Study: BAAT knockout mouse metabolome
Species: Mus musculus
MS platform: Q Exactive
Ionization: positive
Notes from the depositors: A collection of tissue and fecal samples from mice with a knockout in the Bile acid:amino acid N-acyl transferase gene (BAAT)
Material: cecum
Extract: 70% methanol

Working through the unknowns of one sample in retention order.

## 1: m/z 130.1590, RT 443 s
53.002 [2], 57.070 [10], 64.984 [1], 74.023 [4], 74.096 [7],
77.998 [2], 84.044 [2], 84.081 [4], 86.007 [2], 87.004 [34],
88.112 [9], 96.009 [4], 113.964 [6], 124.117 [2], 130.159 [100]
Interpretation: Ion formula C8H20N+; adduct and structure open. May be an in-source fragment.

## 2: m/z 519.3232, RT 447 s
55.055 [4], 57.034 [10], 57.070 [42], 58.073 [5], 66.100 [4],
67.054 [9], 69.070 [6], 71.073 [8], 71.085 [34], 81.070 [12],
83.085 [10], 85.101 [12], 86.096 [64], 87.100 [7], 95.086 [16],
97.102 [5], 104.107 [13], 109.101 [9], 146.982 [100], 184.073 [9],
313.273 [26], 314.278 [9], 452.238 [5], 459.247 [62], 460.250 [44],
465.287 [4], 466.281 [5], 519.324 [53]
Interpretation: Likely the lipid LPC 16:0 (C24H50NO7P, [M+Na]+). The selected precursor is its M+1 isotope peak. Confidence 0.70.

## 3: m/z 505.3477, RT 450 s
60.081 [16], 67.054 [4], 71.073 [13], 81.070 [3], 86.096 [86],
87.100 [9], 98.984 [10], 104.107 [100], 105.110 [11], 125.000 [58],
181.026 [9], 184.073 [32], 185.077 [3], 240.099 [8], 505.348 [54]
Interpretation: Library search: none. Formula: undetermined. Fragments with one fitting formula: 104.107 C5H14NO+, 86.096 C5H12N+, 60.081 C3H10N+. Commonly read as 104.107 (choline), though other structures fit.

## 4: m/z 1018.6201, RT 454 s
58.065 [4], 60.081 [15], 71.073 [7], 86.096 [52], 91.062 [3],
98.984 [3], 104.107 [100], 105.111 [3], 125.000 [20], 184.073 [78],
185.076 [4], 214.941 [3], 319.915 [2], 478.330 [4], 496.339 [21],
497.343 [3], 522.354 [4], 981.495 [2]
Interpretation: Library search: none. Formula: undetermined. Fragments with one fitting formula: 104.107 C5H14NO+, 86.096 C5H12N+, 60.081 C3H10N+. Commonly read as 104.107 (choline), though other structures fit.

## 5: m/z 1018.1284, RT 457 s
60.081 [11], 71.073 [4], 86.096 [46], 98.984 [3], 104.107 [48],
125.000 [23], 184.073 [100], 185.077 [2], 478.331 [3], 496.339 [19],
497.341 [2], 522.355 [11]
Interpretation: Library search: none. Formula: undetermined. Fragments with one fitting formula: 104.107 C5H14NO+, 86.096 C5H12N+, 60.081 C3H10N+. Commonly read as 104.107 (choline), though other structures fit.

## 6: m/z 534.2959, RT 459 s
57.070 [4], 59.088 [2], 60.081 [7] C3H10N+, 67.054 [7] C5H7+, 71.073 [5],
79.055 [3], 81.070 [8] C6H9+, 81.103 [2], 86.096 [33] C5H12N+, 87.020 [3],
89.077 [2], 93.070 [3], 95.086 [6] C7H11+, 104.107 [100] C5H14NO+, 119.086 [3],
121.101 [3], 123.117 [3], 125.000 [10], 126.022 [3], 184.073 [39],
245.227 [5] C18H29+, 263.238 [8], 265.950 [3], 277.755 [3], 462.268 [4],
463.271 [5], 475.220 [16] C21H41KO7P+ (loss of C3H9N), 534.296 [12] C24H50KNO7P+ (precursor)
Interpretation: Likely the lipid LPC 16:0 (C24H50NO7P, [M+K]+). A better scan would help confirm this. Confidence 0.72.

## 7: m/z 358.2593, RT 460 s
69.070 [6] C5H9+, 81.070 [18] C6H9+, 95.086 [7] C7H11+, 97.940 [7], 98.989 [5],
109.065 [6] C7H9O+, 111.044 [19] C6H7O2+, 121.101 [7] C9H13+, 137.060 [100] C8H9O2+, 158.137 [6],
193.121 [8] C12H17O2+ (loss of C7H19NO3), 231.174 [11] C16H23O+ (loss of C3H13NO4), 277.179 [96] C17H25O3+ (loss of C2H11NO2), 295.190 [25] C17H27O4+ (loss of C2H9NO)
Interpretation: Tentatively COC(=O)CCCCCCCCCCC1(OC)OC(=O)C(C)=C1C or a related isomer (C19H32O5, [M+NH4]+). Confidence 0.58.
Possible structures for C19H32O5 [M+NH4]+ (probability): 0.58 COC(=O)CCCCCCCCCCC1(OC)OC(=O)C(C)=C1C | 0.04 COC1(OC)CC(=O)C(CCCCCCCCCCO)=C(C)C1=O | 0.38 none of these

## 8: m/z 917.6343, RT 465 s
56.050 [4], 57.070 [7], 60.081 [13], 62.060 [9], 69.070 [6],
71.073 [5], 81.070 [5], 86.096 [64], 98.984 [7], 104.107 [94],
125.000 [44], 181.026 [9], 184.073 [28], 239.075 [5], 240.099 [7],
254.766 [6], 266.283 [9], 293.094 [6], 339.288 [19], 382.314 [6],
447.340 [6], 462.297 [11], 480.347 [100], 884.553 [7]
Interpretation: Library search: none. Formula: undetermined. Fragments with one fitting formula: 104.107 C5H14NO+, 86.096 C5H12N+, 69.070 C5H9+, 62.060 C2H8NO+, 60.081 C3H10N+, 57.070 C4H9+. Commonly read as 104.107 (choline), though other structures fit.
